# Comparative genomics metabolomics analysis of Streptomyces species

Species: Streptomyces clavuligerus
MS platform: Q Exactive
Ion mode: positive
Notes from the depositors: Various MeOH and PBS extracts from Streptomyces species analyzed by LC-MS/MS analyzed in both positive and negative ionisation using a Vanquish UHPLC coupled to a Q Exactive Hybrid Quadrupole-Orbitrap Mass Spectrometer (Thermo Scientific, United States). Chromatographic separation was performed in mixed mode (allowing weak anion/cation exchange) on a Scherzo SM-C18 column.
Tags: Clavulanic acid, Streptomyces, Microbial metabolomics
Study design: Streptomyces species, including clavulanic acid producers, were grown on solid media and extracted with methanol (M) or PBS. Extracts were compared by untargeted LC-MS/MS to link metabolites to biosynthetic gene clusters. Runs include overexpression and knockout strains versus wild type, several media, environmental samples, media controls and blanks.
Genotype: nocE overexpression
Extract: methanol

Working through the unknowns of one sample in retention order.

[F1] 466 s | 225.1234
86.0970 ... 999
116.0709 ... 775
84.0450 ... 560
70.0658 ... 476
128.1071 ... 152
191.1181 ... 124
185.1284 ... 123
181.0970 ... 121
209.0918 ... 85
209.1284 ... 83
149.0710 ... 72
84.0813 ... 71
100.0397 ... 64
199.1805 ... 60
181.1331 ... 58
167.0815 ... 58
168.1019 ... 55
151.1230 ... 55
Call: Tentative composition C11H17N2O3+.
Peak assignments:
- 209.0918 = C10H13N2O3+ (CH4 lost)
- 181.1331 = C10H17N2O+ (CO2 lost)
- 181.0970 = C9H13N2O2+ (C2H4O lost)
- 168.1019 = C9H14NO2+ (C2H3NO lost)
- 167.0815 = C8H11N2O2+ (C3H6O lost)
- 151.1230 = C9H15N2+ (C2H2O3 lost)
- 149.0710 = C8H9N2O+ (C3H8O2 lost)
- 128.1071 = C7H14NO+ (C4H3NO2 lost)
- 116.0709 = C5H10NO2+ (C6H7NO lost)
- 100.0397 = C4H6NO2+ (C7H11NO lost)
- 86.0970 = C5H12N+ (C6H5NO3 lost)
- 84.0813 = C5H10N+ (C6H7NO3 lost)
- 84.0450 = C4H6NO+ (C7H11NO2 lost)
- 70.0658 = C4H8N+ (C7H9NO3 lost)

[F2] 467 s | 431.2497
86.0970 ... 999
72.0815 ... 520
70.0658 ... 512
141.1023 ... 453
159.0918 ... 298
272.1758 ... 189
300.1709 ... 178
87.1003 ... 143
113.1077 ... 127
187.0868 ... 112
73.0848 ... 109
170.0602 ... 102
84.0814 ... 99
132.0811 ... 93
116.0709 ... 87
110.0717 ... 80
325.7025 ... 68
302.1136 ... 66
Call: Ion C19H35N4O7+, likely [M+H]+ of C19H34N4O7; structure open. A better scan would help confirm this.
Peak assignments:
- 300.1709 = C17H22N3O2+ (C2H13NO5 lost)
- 272.1758 = C16H22N3O+ (C3H13NO6 lost)
- 187.0868 = C11H11N2O+
- 170.0602 = C11H8NO+
- 159.0918 = C10H11N2+
- 141.1023 = C7H13N2O+
- 132.0811 = C9H10N+
- 116.0709 = C5H10NO2+
- 113.1077 = C6H13N2+
- 110.0717 = C5H8N3+
- 86.0970 = C5H12N+
- 84.0814 = C5H10N+
- 72.0815 = C4H10N+
- 70.0658 = C4H8N+

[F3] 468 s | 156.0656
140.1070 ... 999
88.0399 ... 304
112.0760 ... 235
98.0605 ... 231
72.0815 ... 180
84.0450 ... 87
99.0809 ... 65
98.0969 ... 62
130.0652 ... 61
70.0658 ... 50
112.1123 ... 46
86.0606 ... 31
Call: The ion is C7H10NO3+. Much of the strong signal is not assigned to this ion.

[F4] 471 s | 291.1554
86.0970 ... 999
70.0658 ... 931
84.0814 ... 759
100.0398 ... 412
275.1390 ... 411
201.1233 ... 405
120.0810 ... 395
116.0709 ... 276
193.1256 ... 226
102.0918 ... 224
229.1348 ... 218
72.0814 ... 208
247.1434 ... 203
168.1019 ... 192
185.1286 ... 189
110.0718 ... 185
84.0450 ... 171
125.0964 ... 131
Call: Small ions: 125.0964 C8H13O+, 116.0709 C5H10NO2+, 110.0718 C5H8N3+, 102.0918 C5H12NO+, 100.0398 C4H6NO2+, 86.0970 C5H12N+, 84.0814 C5H10N+, 84.0450 C4H6NO+. Possible markers: 110.0718 (histidine immonium), 86.0970 (leucine or isoleucine immonium), 84.0814 (lysine or pipecolate immonium).

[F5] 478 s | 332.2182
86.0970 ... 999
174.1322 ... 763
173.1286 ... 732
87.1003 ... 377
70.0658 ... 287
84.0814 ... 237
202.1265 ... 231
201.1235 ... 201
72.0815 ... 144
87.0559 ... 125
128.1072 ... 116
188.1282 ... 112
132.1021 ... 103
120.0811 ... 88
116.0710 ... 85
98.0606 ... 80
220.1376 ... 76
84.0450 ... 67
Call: [M+H]+ of C15H29N3O5; a weak lead is Ser-Ile-Leu, CCC(C)C(NC(=O)C(N)CO)C(=O)NC(CC(C)C)C(=O)O or something close to it.
Peak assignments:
- 201.1235 = C9H17N2O3+ (C6H13NO2 lost)
- 188.1282 = C9H18NO3+ (C6H12N2O2 lost)
- 173.1286 = C8H17N2O2+ (C7H13NO3 lost)
- 132.1021 = C6H14NO2+
- 128.1072 = C7H14NO+
- 120.0811 = C8H10N+
- 116.0710 = C5H10NO2+
- 98.0606 = C5H8NO+
- 87.0559 = C3H7N2O+
- 86.0970 = C5H12N+
- 84.0814 = C5H10N+
- 84.0450 = C4H6NO+
- 72.0815 = C4H10N+
- 70.0658 = C4H8N+

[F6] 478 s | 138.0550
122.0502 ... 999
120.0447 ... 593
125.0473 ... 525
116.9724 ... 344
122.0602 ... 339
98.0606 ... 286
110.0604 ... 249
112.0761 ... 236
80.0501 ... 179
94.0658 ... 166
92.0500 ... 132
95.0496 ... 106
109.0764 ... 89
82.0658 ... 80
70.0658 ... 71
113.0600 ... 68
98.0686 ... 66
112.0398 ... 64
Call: The ion is C7H8NO2+. May be an in-source fragment.
Peak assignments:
- 125.0473 = C6H7NO2+•
- 120.0447 = C7H6NO+ (H2O lost)
- 112.0398 = C5H6NO2+ (C2H2 lost)
- 110.0604 = C6H8NO+ (CO lost)
- 95.0496 = C6H7O+ (HNCO lost)
- 94.0658 = C6H8N+ (CO2 lost)
- 92.0500 = C6H6N+ (CH2O2 lost)
- 82.0658 = C5H8N+ (C2O2 lost)
- 80.0501 = C5H6N+ (C2H2O2 lost)

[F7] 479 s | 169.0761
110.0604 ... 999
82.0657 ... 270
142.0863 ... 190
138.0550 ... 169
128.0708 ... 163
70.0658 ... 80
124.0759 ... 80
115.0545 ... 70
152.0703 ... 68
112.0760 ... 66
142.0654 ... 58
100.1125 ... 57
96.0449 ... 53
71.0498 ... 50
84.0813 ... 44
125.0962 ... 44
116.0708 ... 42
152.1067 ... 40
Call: Tentative composition C11H9N2+. May be an in-source fragment. Much of the strong signal is not assigned to this ion.

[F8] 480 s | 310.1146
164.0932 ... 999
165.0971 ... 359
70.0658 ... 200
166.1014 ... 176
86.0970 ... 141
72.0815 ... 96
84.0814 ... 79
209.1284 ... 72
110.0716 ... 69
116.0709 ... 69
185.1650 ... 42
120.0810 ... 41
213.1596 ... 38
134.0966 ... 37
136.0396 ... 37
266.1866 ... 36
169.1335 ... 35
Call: [M+H]+ of C12H15N5O5; best candidate, uncertain: CN(C)c1ncnc2c1ncn2C1OC(C(=O)O)C(O)C1O. A better scan would help confirm this.
Peak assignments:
- 164.0932 = C7H10N5+ (C5H6O5 lost)
- 120.0810 = C8H10N+ (C4H6N4O5 lost)
- 116.0709 = C5H10NO2+ (C7H6N4O3 lost)
- 110.0716 = C5H8N3+
- 86.0970 = C5H12N+
- 84.0814 = C5H10N+
- 72.0815 = C4H10N+
- 70.0658 = C4H8N+
Structure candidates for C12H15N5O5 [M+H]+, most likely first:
- CN(C)c1ncnc2c1ncn2C1OC(C(=O)O)C(O)C1O 0.62
- none of these 0.38

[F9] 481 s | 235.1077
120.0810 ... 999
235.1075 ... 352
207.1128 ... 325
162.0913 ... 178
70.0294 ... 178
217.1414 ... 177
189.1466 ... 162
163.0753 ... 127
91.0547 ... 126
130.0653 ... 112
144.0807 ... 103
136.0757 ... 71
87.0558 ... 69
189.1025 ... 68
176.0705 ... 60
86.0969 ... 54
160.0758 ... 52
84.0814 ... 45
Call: [M+H]+ of C12H14N2O3; a weak lead is CYCLO(-PHE-SER), O=C1NC(Cc2ccccc2)C(=O)NC1CO or something close to it. Likely class: Carboxylic acids and derivatives.
Peak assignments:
- 235.1075 = C12H15N2O3+ (precursor)
- 207.1128 = C11H15N2O2+ (CO lost)
- 189.1025 = C11H13N2O+ (CH2O2 lost)
- 176.0705 = C10H10NO2+ (C2H5NO lost)
- 163.0753 = C10H11O2+ (C2H4N2O lost)
- 162.0913 = C10H12NO+ (C2H3NO2 lost)
- 160.0758 = C10H10NO+ (C2H5NO2 lost)
- 144.0807 = C10H10N+ (C2H5NO3 lost)
- 136.0757 = C8H10NO+ (C4H5NO2 lost)
- 130.0653 = C9H8N+ (C3H7NO3 lost)
- 120.0810 = C8H10N+ (C4H5NO3 lost)
- 91.0547 = C7H7+ (C5H8N2O3 lost)
- 87.0558 = C3H7N2O+ (C9H8O2 lost)
- 84.0814 = C5H10N+ (C7H5NO3 lost)
- 70.0294 = C3H4NO+ (C9H11NO2 lost)
Structure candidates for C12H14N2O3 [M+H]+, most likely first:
- CYCLO(-PHE-SER), O=C1NC(Cc2ccccc2)C(=O)NC1CO 0.68
- none of these 0.32

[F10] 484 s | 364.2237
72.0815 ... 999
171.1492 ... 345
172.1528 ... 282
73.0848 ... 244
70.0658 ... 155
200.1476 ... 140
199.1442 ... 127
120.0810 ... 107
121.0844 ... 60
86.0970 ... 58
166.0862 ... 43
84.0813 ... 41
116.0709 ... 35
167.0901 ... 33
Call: [M+H]+ of C19H29N3O4; a weak lead is Val-Val-Phe, CC(C)C(N)C(=O)NC(C(=O)NC(Cc1ccccc1)C(=O)O)C(C)C or something close to it.
Peak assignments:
- 199.1442 = C10H19N2O2+ (C9H11NO2 lost)
- 171.1492 = C9H19N2O+ (C10H11NO3 lost)
- 166.0862 = C9H12NO2+ (C10H18N2O2 lost)
- 120.0810 = C8H10N+
- 86.0970 = C5H12N+
- 84.0813 = C5H10N+
- 72.0815 = C4H10N+
- 70.0658 = C4H8N+
Structure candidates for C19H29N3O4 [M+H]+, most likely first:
- Val-Val-Phe, CC(C)C(N)C(=O)NC(C(=O)NC(Cc1ccccc1)C(=O)O)C(C)C 0.18
- none of these 0.82

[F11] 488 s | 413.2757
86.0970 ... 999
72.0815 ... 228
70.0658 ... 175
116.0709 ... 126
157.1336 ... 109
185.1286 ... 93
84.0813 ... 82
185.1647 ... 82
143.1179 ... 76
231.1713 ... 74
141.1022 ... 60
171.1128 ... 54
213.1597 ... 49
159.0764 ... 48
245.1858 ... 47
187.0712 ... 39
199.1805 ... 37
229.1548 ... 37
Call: Small ions: 171.1128 C8H15N2O2+, 157.1336 C8H17N2O+, 143.1179 C7H15N2O+, 141.1022 C7H13N2O+, 116.0709 C5H10NO2+, 86.0970 C5H12N+, 84.0813 C5H10N+. Possible markers: 86.0970 (leucine or isoleucine immonium). Tentative formulas, best first: C20H37N4O5+ (score 0.36, explains 85%).

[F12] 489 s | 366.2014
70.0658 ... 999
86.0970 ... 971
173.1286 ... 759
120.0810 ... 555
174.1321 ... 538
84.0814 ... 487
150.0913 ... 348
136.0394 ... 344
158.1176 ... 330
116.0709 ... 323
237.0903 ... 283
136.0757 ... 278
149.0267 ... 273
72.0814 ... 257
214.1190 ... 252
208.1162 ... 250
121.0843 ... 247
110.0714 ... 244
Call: [M+H]+ of C18H27N3O5; a weak lead is Leu-Ser-Phe, CC(C)CC(N)C(=O)NC(CO)C(=O)NC(Cc1ccccc1)C(=O)O or something close to it. Likely class: Polypeptides.
Peak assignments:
- 214.1190 = C9H16N3O3+ (C9H12O2 lost)
- 173.1286 = C8H17N2O2+ (C10H11NO3 lost)
- 158.1176 = C8H16NO2+
- 150.0913 = C9H12NO+
- 136.0757 = C8H10NO+
- 136.0394 = C7H6NO2+
- 120.0810 = C8H10N+
- 116.0709 = C5H10NO2+
- 110.0714 = C5H8N3+
- 86.0970 = C5H12N+
- 84.0814 = C5H10N+
- 72.0814 = C4H10N+
- 70.0658 = C4H8N+
Structure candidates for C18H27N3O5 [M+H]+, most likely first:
- Ser-Leu-Phe, CC(C)CC(NC(=O)C(N)CO)C(=O)NC(Cc1ccccc1)C(=O)O 0.06
- Leu-Ser-Phe, CC(C)CC(N)C(=O)NC(CO)C(=O)NC(Cc1ccccc1)C(=O)O 0.04
- none of these 0.90

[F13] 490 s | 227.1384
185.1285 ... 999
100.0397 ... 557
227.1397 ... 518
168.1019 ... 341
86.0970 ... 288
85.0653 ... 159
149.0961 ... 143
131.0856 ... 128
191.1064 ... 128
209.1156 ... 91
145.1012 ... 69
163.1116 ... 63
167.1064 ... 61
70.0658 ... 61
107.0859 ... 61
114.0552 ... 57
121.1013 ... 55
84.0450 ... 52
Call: Ion C11H19N2O3+, likely [M+H]+ of C11H18N2O3; structure open.
Peak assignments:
- 227.1397 = C11H19N2O3+ (precursor)
- 185.1285 = C9H17N2O2+ (C2H2O lost)
- 168.1019 = C9H14NO2+ (C2H5NO lost)
- 167.1064 = C10H15O2+ (CH4N2O lost)
- 149.0961 = C10H13O+ (CH6N2O2 lost)
- 131.0856 = C10H11+ (CH8N2O3 lost)
- 121.1013 = C9H13+ (C2H6N2O3 lost)
- 114.0552 = C5H8NO2+ (C6H11NO lost)
- 107.0859 = C8H11+ (C3H8N2O3 lost)
- 100.0397 = C4H6NO2+ (C7H13NO lost)
- 86.0970 = C5H12N+ (C6H7NO3 lost)
- 85.0653 = C5H9O+ (C6H10N2O2 lost)
- 84.0450 = C4H6NO+ (C7H13NO2 lost)
- 70.0658 = C4H8N+ (C7H11NO3 lost)

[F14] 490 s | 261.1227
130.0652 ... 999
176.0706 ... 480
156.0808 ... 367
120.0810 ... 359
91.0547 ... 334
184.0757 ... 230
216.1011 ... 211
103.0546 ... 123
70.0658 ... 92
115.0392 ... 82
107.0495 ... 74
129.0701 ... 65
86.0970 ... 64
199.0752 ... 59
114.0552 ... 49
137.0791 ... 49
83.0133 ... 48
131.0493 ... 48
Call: [M+H]+ of C14H16N2O3; a weak lead is cyclo(tyrosyl-prolyl), O=C1NC(Cc2ccc(O)cc2)C(=O)N2CCCC12 or something close to it. A better scan would help confirm this.
Peak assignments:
- 199.0752 = C13H11O2+ (CH6N2O lost)
- 184.0757 = C12H10NO+ (C2H7NO2 lost)
- 176.0706 = C10H10NO2+ (C4H7NO lost)
- 156.0808 = C11H10N+ (C3H7NO3 lost)
- 131.0493 = C9H7O+ (C5H10N2O2 lost)
- 130.0652 = C9H8N+ (C5H9NO3 lost)
- 129.0701 = C10H9+ (C4H8N2O3 lost)
- 120.0810 = C8H10N+ (C6H7NO3 lost)
- 115.0392 = C5H7O3+ (C9H10N2 lost)
- 114.0552 = C5H8NO2+ (C9H9NO lost)
- 107.0495 = C7H7O+ (C7H10N2O2 lost)
- 103.0546 = C8H7+ (C6H10N2O3 lost)
- 91.0547 = C7H7+ (C7H10N2O3 lost)
- 86.0970 = C5H12N+ (C9H5NO3 lost)
- 83.0133 = C4H3O2+ (C10H14N2O lost)
- 70.0658 = C4H8N+ (C10H9NO3 lost)
Structure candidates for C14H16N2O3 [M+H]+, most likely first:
- cyclo(tyrosyl-prolyl), O=C1NC(Cc2ccc(O)cc2)C(=O)N2CCCC12 0.58
- cyclo(-L-Phe-D-6-Hyp), O=C1C(Cc2ccccc2)N=C(O)C2(O)CCCN12 0.07
- none of these 0.35

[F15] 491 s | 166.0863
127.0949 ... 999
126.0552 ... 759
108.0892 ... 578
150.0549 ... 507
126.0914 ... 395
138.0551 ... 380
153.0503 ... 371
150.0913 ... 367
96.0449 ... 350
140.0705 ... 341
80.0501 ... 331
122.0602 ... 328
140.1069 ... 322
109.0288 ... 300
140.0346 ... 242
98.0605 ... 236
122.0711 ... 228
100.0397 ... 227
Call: Ion C9H12NO2+, likely [M+H]+ of C9H11NO2; structure open.
Peak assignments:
- 150.0549 = C8H8NO2+ (CH4 lost)
- 140.0705 = C7H10NO2+ (C2H2 lost)
- 138.0551 = C7H8NO2+ (C2H4 lost)
- 126.0552 = C6H8NO2+ (C3H4 lost)
- 122.0602 = C7H8NO+ (C2H4O lost)
- 109.0288 = C6H5O2+ (C3H7N lost)
- 100.0397 = C4H6NO2+ (C5H6 lost)
- 98.0605 = C5H8NO+ (C4H4O lost)
- 96.0449 = C5H6NO+ (C4H6O lost)
- 80.0501 = C5H6N+ (C4H6O2 lost)
Structure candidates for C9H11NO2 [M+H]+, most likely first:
- benzocaine, CCOC(=O)c1ccc(N)cc1 0.10
- 6-cyclopropyloxy-4-methylpyridin-3-ol, Cc1cc(OC2CC2)ncc1O 0.05
- Ethyl 3-aminobenzoate, CCOC(=O)c1cccc(N)c1 0.05
- none of these 0.80

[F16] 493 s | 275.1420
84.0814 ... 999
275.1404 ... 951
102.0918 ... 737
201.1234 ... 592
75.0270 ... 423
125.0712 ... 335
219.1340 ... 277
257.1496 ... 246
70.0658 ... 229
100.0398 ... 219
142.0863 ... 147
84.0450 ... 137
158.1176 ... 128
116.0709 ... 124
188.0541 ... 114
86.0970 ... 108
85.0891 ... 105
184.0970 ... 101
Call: Tentative formulas, best first: C12H23N2O3S+ (score 0.80, explains 71%). Top candidate: [M+H]+ of C12H22N2O3S. If C12H23N2O3S+: peaks explained: 201.1234 C9H17N2O3+, 184.0970 C9H14NO3+, 158.1176 C8H16NO2+, 142.0863 C7H12NO2+, 125.0712 C6H9N2O+, 116.0709 C5H10NO2+, 102.0918 C5H12NO+, 100.0398 C4H6NO2+, 86.0970 C5H12N+, 84.0814 C5H10N+, 84.0450 C4H6NO+, 75.0270 C3H7S+, 70.0658 C4H8N+.

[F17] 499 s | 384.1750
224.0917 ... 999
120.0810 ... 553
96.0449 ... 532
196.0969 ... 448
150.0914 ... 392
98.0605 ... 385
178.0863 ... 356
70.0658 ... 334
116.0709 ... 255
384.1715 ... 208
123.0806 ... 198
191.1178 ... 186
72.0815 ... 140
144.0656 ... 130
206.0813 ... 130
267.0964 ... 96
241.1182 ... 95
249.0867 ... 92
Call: Small ions: 150.0914 C9H12NO+, 144.0656 C6H10NO3+, 123.0806 C8H11O+, 120.0810 C8H10N+, 116.0709 C5H10NO2+, 98.0605 C5H8NO+, 96.0449 C5H6NO+. Possible markers: 120.0810 (phenylalanine immonium).

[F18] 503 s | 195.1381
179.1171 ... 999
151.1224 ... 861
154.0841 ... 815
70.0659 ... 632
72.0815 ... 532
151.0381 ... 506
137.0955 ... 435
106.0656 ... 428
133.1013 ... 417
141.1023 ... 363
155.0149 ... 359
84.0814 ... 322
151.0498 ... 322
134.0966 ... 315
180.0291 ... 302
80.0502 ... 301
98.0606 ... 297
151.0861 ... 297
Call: Small ions: 141.1023 C7H13N2O+, 134.0966 C9H12N+, 133.1013 C10H13+.

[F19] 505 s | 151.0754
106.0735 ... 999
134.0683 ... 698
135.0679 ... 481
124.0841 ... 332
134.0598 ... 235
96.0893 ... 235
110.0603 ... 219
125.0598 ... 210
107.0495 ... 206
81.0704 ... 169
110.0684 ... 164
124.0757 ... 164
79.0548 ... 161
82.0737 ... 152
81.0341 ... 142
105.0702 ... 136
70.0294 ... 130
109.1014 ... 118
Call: Tentative composition C9H11O2+. Much of the strong signal is not assigned to this ion.

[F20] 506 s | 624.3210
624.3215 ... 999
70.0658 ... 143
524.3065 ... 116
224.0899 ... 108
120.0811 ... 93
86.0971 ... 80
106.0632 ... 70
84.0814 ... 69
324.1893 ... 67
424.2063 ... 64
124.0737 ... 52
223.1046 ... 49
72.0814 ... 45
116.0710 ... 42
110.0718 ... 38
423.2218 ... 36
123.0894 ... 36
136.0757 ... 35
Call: [M+Na]+ of C27H47N5O10; a weak lead is O=C1CCC(=O)N(O)CCCCCNC(=O)CCC(=O)N(O)CCCCCOC(=O)CCC(=O)N(O)CCCCCN1 or something close to it.
Peak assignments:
- 624.3215 = C27H47N5NaO10+ (precursor)
- 524.3065 = C23H43N5NaO7+ (C4H4O3 lost)
- 424.2063 = C18H31N3NaO7+
- 224.0899 = C9H15NNaO4+
- 223.1046 = C6H15N4O5+
- 136.0757 = C8H10NO+
- 124.0737 = C5H11NNaO+
- 123.0894 = C5H12N2Na+
- 120.0811 = C8H10N+
- 116.0710 = C5H10NO2+
- 110.0718 = C5H8N3+
- 106.0632 = C5H9NNa+
- 86.0971 = C5H12N+
- 84.0814 = C5H10N+
- 72.0814 = C4H10N+
- 70.0658 = C4H8N+
Structure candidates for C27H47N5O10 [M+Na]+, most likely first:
- O=C1CCC(=O)N(O)CCCCCNC(=O)CCC(=O)N(O)CCCCCOC(=O)CCC(=O)N(O)CCCCCN1 0.41
- none of these 0.59

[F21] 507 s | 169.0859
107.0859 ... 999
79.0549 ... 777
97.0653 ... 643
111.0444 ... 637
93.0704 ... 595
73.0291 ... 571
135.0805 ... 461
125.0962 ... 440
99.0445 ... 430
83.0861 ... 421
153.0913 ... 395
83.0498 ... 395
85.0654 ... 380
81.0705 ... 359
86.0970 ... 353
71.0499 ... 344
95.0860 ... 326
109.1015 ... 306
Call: Losses from the precursor: CO2 to 125.0962, C2H2O3 to 95.0860, C3H2O3 to 83.0861. Small ions: 153.0913 C9H13O2+, 135.0805 C9H11O+, 125.0962 C8H13O+, 111.0444 C6H7O2+, 109.1015 C8H13+, 107.0859 C8H11+, 99.0445 C5H7O2+, 97.0653 C6H9O+, 95.0860 C7H11+, 93.0704 C7H9+, 85.0654 C5H9O+, 83.0861 C6H11+, 83.0498 C5H7O+, 81.0705 C6H9+.

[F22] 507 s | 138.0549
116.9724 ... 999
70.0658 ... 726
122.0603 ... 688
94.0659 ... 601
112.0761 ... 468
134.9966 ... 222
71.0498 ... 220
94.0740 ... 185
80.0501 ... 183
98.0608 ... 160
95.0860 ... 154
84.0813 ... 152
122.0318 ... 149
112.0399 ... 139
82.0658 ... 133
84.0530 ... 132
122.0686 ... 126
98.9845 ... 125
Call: The ion is C7H8NO2+. Much of the strong signal is not assigned to this ion.

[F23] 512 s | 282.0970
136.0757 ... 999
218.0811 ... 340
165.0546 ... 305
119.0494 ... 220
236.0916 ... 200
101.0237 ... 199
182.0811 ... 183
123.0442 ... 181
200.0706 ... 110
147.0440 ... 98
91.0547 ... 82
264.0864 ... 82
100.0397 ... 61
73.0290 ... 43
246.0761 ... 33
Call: [M+H]+ of C13H15NO6, probably O=C(O)CCC(=O)NC(Cc1ccc(O)cc1)C(=O)O. Likely class: Carboxylic acids and derivatives.
Peak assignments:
- 264.0864 = C13H14NO5+ (H2O lost)
- 236.0916 = C12H14NO4+ (CH2O2 lost)
- 218.0811 = C12H12NO3+ (CH2O2 + H2O lost)
- 200.0706 = C12H10NO2+ (CH6O4 lost)
- 182.0811 = C9H12NO3+ (*NC(Cc1ccc(O)cc1)C(=O)O)
- 165.0546 = C9H9O3+ (*C(Cc1ccc(O)cc1)C(=O)O)
- 147.0440 = C9H7O2+ (C4H9NO4 lost)
- 136.0757 = C8H10NO+ tyrosine immonium
- 123.0442 = C7H7O2+ (C6H9NO4 lost)
- 119.0494 = C8H7O+ (C5H9NO5 lost)
- 101.0237 = C4H5O3+ (*C(=O)CCC(=O)O)
- 100.0397 = C4H6NO2+ (C9H10O4 lost)
- 91.0547 = C7H7+ benzyl/tropylium
- 73.0290 = C3H5O2+
Structure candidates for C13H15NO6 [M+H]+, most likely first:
- O=C(O)CCC(=O)NC(Cc1ccc(O)cc1)C(=O)O 0.74
- none of these 0.26

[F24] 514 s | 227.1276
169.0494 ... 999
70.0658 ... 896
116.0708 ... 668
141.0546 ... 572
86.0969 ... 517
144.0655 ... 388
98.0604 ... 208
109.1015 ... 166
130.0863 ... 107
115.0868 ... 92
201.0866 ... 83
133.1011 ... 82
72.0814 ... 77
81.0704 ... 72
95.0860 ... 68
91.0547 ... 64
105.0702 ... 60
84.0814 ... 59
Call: Small ions: 141.0546 C7H9O3+, 133.1011 C10H13+, 109.1015 C8H13+, 105.0702 C8H9+, 95.0860 C7H11+, 91.0547 C7H7+, 86.0969 C5H12N+, 84.0814 C5H10N+, 81.0704 C6H9+. Possible markers: 86.0969 (leucine or isoleucine immonium).

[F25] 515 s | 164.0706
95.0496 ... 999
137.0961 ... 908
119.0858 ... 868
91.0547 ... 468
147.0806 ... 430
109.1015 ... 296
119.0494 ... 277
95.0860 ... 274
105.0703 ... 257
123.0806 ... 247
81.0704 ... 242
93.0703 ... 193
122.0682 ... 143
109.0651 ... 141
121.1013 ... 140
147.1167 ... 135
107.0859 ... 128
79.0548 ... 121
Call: Tentative composition C9H10NO2+. Much of the strong signal is not assigned to this ion.
